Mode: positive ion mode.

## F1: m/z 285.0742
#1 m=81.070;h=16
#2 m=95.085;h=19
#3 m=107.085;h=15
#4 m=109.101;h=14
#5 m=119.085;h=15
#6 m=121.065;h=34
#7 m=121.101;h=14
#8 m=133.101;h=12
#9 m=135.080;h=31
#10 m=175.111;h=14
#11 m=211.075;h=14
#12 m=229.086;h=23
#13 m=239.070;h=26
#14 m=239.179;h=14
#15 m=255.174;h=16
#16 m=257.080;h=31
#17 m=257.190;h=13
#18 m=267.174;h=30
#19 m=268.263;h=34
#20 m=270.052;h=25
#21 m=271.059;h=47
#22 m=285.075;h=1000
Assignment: Precursor loses CO to 257.080, CH2O2 to 239.070, C2H2O3 to 211.075. Low-mass fragments fit 135.080 C9H11O+, 133.101 C10H13+, 121.065 C8H9O+, 119.085 C9H11+, 107.085 C8H11+, 95.085 C7H11+, 81.070 C6H9+. Eluted at 5.5 min.

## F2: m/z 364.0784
#1 m=95.085;h=21
#2 m=162.127;h=23
#3 m=264.028;h=20
#4 m=303.086;h=84
#5 m=304.092;h=24
#6 m=304.151;h=61
#7 m=323.052;h=1000 = C16H10F3O4+ (loss of C2H3N)
#8 m=324.055;h=108
#9 m=364.080;h=80 = precursor
Assignment: Tentative composition C18H13F3NO4+. Eluted at 5.1 min.
Candidates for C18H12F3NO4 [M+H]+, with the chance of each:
- CC(=N)Oc1ccc2cc(-c3ccccc3OC(F)(F)F)c(=O)oc2c1 (0.15)
- not listed (0.85)

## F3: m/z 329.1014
#1 m=156.065;h=30
#2 m=212.128;h=39
#3 m=254.138;h=40
#4 m=283.060;h=214 = C16H11O5+ (loss of C2H6O)
#5 m=284.063;h=22
#6 m=301.070;h=1000 = C16H13O6+ (loss of C2H4)
#7 m=302.074;h=86
#8 m=311.202;h=61
#9 m=329.102;h=102 = precursor
Assignment: C18H17O6+; most likely C18H16O6 as [M+H]+. No structure assigned. A better scan would help confirm this. Eluted at 5.6 min.
Candidates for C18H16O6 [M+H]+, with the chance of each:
- Sclerodin, Cc1cc(=O)c2c(O)oc(O)c3c(=O)c4c(c1c23)OC(C)C4(C)C (0.12)
- not listed (0.88)

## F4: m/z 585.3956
#1 m=72.081;h=1000 = C4H10N+
#2 m=86.096;h=471 = C5H12N+
#3 m=151.039;h=89 = C8H7O3+
#4 m=185.128;h=134 = C9H17N2O2+
#5 m=213.159;h=117 = C11H21N2O2+
#6 m=239.175;h=90 = C13H23N2O2+
#7 m=257.081;h=114 = C15H13O4+
#8 m=267.170;h=238 = C14H23N2O3+
#9 m=283.060;h=209 = C16H11O5+
#10 m=285.180;h=196 = C14H25N2O4+
#11 m=295.201;h=236 = C16H27N2O3+
#12 m=301.070;h=314 = C16H13O6+
#13 m=380.252;h=174
#14 m=398.264;h=137 = C20H36N3O5+ (loss of C8H17N3O2)
#15 m=408.285;h=146 = C22H38N3O4+ (loss of C6H15N3O3)
#16 m=451.290;h=117 = C23H39N4O5+ (loss of C5H14N2O2)
#17 m=469.301;h=192 = C23H41N4O6+ (loss of C5H12N2O)
#18 m=479.322;h=109 = C25H43N4O5+ (loss of C3H10N2O2)
#19 m=501.079;h=140
#20 m=523.266;h=108
#21 m=567.124;h=87
#22 m=568.370;h=339 = C28H50N5O7+ (loss of NH3)
Assignment: Tentatively CCCCC1CC(=O)NCC(=O)NC(C(C)C)C(=O)NC(CC(C)C)C(=O)NC(C)C(=O)NC(C(C)C)C(=O)O1 or a related isomer (C28H49N5O7, [M+NH4]+). Class: Peptidomimetics. Eluted at 5.4 min.

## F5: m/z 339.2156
#1 m=62.060;h=40
#2 m=71.085;h=36
#3 m=81.033;h=308 = C5H5O+
#4 m=81.070;h=61 = C6H9+
#5 m=93.070;h=30
#6 m=95.049;h=31
#7 m=95.085;h=42 = C7H11+
#8 m=99.080;h=43 = C6H11O+
#9 m=107.049;h=30
#10 m=109.065;h=100 = C7H9O+
#11 m=119.085;h=36
#12 m=135.116;h=31
#13 m=137.060;h=305 = C8H9O2+
#14 m=145.101;h=58 = C11H13+ (loss of C8H18O5)
#15 m=163.111;h=49 = C11H15O+ (loss of C8H16O4)
#16 m=173.096;h=72 = C12H13O+ (loss of C7H18O4)
#17 m=191.106;h=394 = C12H15O2+ (loss of C7H16O3)
#18 m=192.110;h=31
#19 m=194.117;h=59
#20 m=223.132;h=1000 = C13H19O3+ (loss of C6H12O2)
#21 m=224.136;h=84
#22 m=324.966;h=40
Assignment: Tentative composition C19H31O5+. This ion alone may not settle the call. Eluted at 5.4 min.

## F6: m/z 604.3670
#1 m=257.081;h=24
#2 m=283.060;h=43
#3 m=284.062;h=20
#4 m=285.076;h=47
#5 m=289.188;h=19 = C15H26N2NaO2+
#6 m=301.070;h=61
#7 m=302.074;h=39
#8 m=303.086;h=47
#9 m=315.086;h=27
#10 m=335.194;h=57 = C16H28N2NaO4+
#11 m=402.272;h=42
#12 m=448.277;h=153
#13 m=449.280;h=23
#14 m=473.309;h=28 = C24H42N4NaO4+ (loss of C5H9NO3)
#15 m=505.298;h=51 = C24H42N4NaO6+ (loss of C5H9NO)
#16 m=519.315;h=316 = C25H44N4NaO6+ (loss of C4H7NO)
#17 m=520.318;h=47
#18 m=568.131;h=42
#19 m=569.140;h=20
#20 m=586.140;h=54
#21 m=587.147;h=18
#22 m=604.367;h=1000 = precursor
Assignment: Tentative composition C29H51N5NaO7+. Eluted at 5.7 min.

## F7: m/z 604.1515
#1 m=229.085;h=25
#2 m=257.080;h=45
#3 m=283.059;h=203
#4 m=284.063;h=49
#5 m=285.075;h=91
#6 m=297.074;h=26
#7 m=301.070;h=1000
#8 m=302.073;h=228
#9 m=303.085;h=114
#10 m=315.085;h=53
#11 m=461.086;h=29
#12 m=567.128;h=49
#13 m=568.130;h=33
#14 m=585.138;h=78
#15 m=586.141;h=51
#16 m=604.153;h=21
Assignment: Ion formula C32H27O12+; adduct and structure open. The selected precursor is its M+1 isotope peak. Eluted at 5.5 min.

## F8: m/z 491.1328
#1 m=69.071;h=50
#2 m=283.060;h=190 = C16H11O5+
#3 m=301.070;h=1000 = C16H13O6+ (loss of C11H10O3)
#4 m=302.073;h=106
#5 m=473.123;h=112 = C27H21O8+ (loss of H2O)
#6 m=491.137;h=39 = precursor
Assignment: Tentative composition C27H23O9+. Eluted at 5.3 min.

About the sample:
Source: Alternaria
Acquired on: Q Exactive
Preparation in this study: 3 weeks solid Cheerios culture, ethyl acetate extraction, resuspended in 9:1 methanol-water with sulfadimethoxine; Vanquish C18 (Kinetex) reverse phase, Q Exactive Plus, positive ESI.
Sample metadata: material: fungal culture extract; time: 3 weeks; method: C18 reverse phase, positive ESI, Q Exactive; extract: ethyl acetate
Study: Chemical and Genetic Fungal Diversity
Keywords: LCMS, ALTERNARIA
Repository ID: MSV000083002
